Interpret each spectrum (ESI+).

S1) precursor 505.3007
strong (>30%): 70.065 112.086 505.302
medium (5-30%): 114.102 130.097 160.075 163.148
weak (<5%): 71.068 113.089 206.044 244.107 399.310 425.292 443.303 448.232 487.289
Low-mass fragments fit 163.148 C12H19+, 130.097 C5H12N3O+, 70.065 C4H8N+. Commonly read as 70.065 (proline immonium), though other structures fit. Formula candidates: C26H41N4O6+ (score 0.15, explains 94%). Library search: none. Elutes at 6.9 min.

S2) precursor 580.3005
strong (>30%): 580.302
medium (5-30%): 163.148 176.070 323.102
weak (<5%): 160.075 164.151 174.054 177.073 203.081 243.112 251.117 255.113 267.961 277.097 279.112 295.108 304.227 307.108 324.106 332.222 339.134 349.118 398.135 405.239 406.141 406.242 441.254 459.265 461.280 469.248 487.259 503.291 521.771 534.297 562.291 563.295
Neutral losses: H2O to 562.291. Low-mass fragments fit 163.148 C12H19+. Formula candidates: C32H42N3O7+ (score 0.26, explains 96%). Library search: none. Elutes at 6.9 min.

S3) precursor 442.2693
strong (>30%): 214.097 [C12H12N3O+] 242.092 [C13H12N3O2+] 260.103 [C13H14N3O3+ (C12H22O lost)] 424.260 [C25H34N3O3+ (H2O lost)] 442.270 [C25H36N3O4+ precursor]
medium (5-30%): 95.060 [C5H7N2+] 163.148 [C12H19+] 174.102 [C10H12N3+] 186.102 [C11H12N3+] 188.118 [C11H14N3+] 215.100 216.113 [C12H14N3O+] 243.095 244.107 [C13H14N3O2+ (C12H22O2 lost)] 261.106 380.269 [C24H34N3O+ (CH2O3 lost)] 406.249 [C25H32N3O2+ (2 H2O lost)] 425.263
weak (<5%): 268.107 [C15H14N3O2+ (C10H22O2 lost)] 338.259 [C22H32N3+ (C3H4O4 lost)]
Ion formula probably C25H36N3O4+. Estimated probability 0.63. Elutes at 6.9 min.

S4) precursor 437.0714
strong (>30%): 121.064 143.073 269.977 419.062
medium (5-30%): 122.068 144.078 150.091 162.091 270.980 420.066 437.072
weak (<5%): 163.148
Neutral losses: H2O to 419.062. Formula candidates: C16H19N2NaO9P+ (score 0.35, explains 100%). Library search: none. Elutes at 6.9 min.

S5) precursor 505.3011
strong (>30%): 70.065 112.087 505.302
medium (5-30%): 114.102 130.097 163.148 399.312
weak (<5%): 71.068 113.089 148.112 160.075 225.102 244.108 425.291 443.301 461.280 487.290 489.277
Low-mass fragments fit 163.148 C12H19+, 70.065 C4H8N+. Commonly read as 70.065 (proline immonium), though other structures fit. Formula candidates: C26H41N4O6+ (score 0.20, explains 88%). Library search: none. Elutes at 6.9 min.

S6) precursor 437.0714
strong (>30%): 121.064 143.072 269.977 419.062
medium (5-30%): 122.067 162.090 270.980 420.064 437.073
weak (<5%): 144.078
Neutral losses: H2O to 419.062. Formula candidates: C13H18N4O11P+ (score 0.12, explains 100%). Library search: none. Elutes at 6.9 min.

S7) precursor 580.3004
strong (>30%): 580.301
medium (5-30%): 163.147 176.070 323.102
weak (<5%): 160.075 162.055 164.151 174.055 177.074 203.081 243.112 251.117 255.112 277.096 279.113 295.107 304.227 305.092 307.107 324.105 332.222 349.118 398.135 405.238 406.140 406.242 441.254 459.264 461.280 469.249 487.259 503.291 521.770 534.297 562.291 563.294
Neutral losses: H2O to 562.291. Low-mass fragments fit 163.147 C12H19+. Formula candidates: C32H42N3O7+ (score 0.25, explains 96%). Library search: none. Elutes at 6.9 min.

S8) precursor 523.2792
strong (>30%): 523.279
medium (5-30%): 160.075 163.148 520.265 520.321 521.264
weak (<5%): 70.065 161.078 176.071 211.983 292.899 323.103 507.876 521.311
Low-mass fragments fit 163.148 C12H19+, 70.065 C4H8N+. Commonly read as 70.065 (proline immonium), though other structures fit. No confident formula. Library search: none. Elutes at 7.0 min.

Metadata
Sample origin: Dendrilla (sponge)
Extract: dichloromethane-methanol (1:1)
Material: frozen sponge tissue
Method: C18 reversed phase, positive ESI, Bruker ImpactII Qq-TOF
Setting: Solomon Islands
Title: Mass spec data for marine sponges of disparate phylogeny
